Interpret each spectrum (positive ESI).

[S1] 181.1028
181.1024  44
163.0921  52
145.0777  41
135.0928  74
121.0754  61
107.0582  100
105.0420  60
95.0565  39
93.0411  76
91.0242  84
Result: Losses from the precursor: H2O to 163.0921. RT 34 s.

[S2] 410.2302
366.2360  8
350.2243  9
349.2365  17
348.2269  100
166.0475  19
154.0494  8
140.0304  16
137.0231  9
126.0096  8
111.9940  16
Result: Unassigned. RT 100 s.

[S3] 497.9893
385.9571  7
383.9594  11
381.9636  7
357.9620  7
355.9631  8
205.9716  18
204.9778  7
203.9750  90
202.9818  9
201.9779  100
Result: Reads as inorganic or metal-containing ion. Estimated probability 0.80. RT 118 s.

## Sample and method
Species: Moorena bouillonii
MS platform: impact HD
Study design: Crude extracts of field-collected -cultured Moorena bouillonii and related Lyngbya cyanobacteria from many tropical sites were profiled by LC-MS/MS for molecular networking. Samples include QC and analysis blanks; sites include shrimp-associated and non-associated collections.
Material: cyanobacterial biomass
Setting: Solomon Islands
Shrimp association: nonshrimp
Extract: dichloromethane-methanol (2:1)
Title: Moorena bouillonii extracts
Accession: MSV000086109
